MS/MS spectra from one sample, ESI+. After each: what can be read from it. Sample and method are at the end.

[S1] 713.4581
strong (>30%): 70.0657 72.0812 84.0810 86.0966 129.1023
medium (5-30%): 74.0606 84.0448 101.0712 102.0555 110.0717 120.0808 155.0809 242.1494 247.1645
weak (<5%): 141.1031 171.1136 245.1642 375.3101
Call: Tentative composition C33H61N8O9+. Retention 3.3 min.

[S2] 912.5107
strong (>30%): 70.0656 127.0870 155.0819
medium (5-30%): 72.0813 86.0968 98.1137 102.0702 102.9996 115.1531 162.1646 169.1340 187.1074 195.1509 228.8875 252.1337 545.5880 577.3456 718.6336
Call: Low-mass fragments fit 155.0819 C7H11N2O2+, 127.0870 C6H11N2O+, 70.0656 C4H8N+. Formula: undetermined. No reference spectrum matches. Retention 3.1 min.

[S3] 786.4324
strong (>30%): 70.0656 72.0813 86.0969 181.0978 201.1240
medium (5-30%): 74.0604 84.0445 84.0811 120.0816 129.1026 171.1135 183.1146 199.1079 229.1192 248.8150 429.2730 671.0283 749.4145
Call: Low-mass fragments fit 86.0969 C5H12N+, 72.0813 C4H10N+, 70.0656 C4H8N+. Formula: undetermined. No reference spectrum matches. Retention 3.1 min.

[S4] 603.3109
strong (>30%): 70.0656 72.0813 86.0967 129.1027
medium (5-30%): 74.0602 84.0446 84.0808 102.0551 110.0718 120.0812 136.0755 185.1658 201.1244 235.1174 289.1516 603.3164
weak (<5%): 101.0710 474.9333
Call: Tentative composition C27H44N6NaO8+. This ion alone may not settle the call. Retention 3.0 min.

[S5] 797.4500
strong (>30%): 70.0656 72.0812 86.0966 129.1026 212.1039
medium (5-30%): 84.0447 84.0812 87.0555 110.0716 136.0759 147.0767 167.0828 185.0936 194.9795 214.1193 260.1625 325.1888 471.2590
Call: Ion C35H61N10O11+, likely [M+H]+ of C35H60N10O11; structure open. This scan alone may not settle the call. Retention 3.0 min.

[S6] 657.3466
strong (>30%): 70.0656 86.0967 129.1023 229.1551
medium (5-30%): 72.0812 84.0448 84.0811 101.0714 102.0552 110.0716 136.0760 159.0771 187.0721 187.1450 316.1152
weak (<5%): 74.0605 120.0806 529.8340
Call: Low-mass fragments fit 129.1023 C6H13N2O+, 86.0967 C5H12N+, 70.0656 C4H8N+. Formula: undetermined. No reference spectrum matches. Retention 3.0 min.

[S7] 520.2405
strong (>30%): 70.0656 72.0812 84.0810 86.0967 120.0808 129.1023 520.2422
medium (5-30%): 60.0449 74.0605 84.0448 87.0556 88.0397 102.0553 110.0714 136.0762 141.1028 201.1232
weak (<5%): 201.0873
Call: Tentative composition C27H35N3NaO6+. This scan alone may not settle the call. Retention 3.0 min.

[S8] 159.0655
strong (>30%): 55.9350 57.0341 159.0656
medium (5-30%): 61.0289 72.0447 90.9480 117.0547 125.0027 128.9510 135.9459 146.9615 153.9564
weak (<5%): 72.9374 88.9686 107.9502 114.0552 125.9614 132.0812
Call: Precursor loses C2H2O to 117.0547. Tentative composition C7H11O4+. Possibly formed in the source. Retention 3.1 min.

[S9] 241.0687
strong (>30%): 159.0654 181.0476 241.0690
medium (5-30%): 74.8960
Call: Precursor loses C2H4O2 to 181.0476. Likely triacetin, CC(=O)OCC(COC(C)=O)OC(C)=O or a close isomer (C9H14O6, [M+Na]+). Retention 3.1 min.
Structure candidates for C9H14O6 [M+Na]+, most likely first: triacetin, CC(=O)OCC(COC(C)=O)OC(C)=O 0.44; dimethyl 3-acetyloxypentanedioate, COC(=O)CC(CC(=O)OC)OC(C)=O 0.09; none of these 0.47

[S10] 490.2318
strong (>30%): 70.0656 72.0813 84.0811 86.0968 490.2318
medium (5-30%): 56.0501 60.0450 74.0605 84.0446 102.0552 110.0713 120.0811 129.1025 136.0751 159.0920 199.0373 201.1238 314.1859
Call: [M+Na]+ of C26H33N3O5; a weak lead is COc1cc(C=CC(=O)N(CCCCN)CCCNC(=O)C=Cc2ccc(O)cc2)ccc1O or something close to it. This ion alone may not settle the call. Retention 2.9 min.

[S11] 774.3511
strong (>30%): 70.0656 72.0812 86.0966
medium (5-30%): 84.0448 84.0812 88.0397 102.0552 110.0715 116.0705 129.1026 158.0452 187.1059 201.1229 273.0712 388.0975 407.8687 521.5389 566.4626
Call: Low-mass fragments fit 86.0966 C5H12N+, 72.0812 C4H10N+, 70.0656 C4H8N+. Formula: undetermined. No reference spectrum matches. Retention 3.2 min.

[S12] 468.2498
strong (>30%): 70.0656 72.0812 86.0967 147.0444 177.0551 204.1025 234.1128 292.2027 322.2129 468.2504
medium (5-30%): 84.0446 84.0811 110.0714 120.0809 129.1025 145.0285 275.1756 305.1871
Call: [M+H]+ of C26H33N3O5; a weak lead is COc1cc(C=CC(=O)NCCCCNCCCNC(=O)C=Cc2ccc(O)cc2)ccc1O or something close to it. Retention 3.0 min.
Structure candidates for C26H33N3O5 [M+H]+, most likely first: COc1cc(C=CC(=O)NCCCN(CCCCN)C(=O)C=Cc2ccc(O)cc2)ccc1O 0.22; COc1cc(C=CC(=O)N(CCCCN)CCCNC(=O)C=Cc2ccc(O)cc2)ccc1O 0.21; COc1cc(C=CC(=O)N(CCCN)CCCCNC(=O)C=Cc2ccc(O)cc2)ccc1O 0.05; COc1cc(C=CC(=O)NCCCCNCCCNC(=O)C=Cc2ccc(O)cc2)ccc1O 0.03; none of these 0.49

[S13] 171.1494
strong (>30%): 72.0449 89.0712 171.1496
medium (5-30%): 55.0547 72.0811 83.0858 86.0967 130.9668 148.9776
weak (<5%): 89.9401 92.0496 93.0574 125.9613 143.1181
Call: Ion C9H19N2O+, likely [M+H]+ of C9H18N2O; structure open. Retention 3.3 min.
Structure candidates for C9H18N2O [M+H]+, most likely first: 3-Cyclohexyl-1,1-dimethylurea, CN(C)C(=O)NC1CCCCC1 0.27; none of these 0.73

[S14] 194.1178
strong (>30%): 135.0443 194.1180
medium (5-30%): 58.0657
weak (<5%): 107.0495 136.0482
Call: Precursor loses C3H9N to 135.0443. [M]+ of C11H16NO2; best candidate, uncertain: (4-carboxyphenyl)methyl-trimethylazanium, C[N+](C)(C)Cc1ccc(C(=O)O)cc1. Retention 3.2 min.
Structure candidates for C11H16NO2 [M]+, most likely first: (4-carboxyphenyl)methyl-trimethylazanium, C[N+](C)(C)Cc1ccc(C(=O)O)cc1 0.58; (3-carboxyphenyl)methyl-trimethylazanium, C[N+](C)(C)Cc1cccc(C(=O)O)c1 0.06; none of these 0.36

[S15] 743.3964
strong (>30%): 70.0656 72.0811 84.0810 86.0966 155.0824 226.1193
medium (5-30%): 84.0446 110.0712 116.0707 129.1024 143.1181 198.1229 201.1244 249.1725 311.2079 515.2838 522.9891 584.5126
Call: Tentative composition C32H55N8O12+. This scan alone may not settle the call. Retention 2.9 min.

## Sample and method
Organism or sample type: Mus musculus
Instrument: Q Exactive
Preparation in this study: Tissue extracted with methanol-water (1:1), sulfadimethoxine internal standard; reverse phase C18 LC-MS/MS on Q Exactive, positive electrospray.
Material: duodenum
Extract: methanol-water (1:1)
Method: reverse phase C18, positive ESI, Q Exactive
Title: ABX 3D Mouse Plates 1-16
Repository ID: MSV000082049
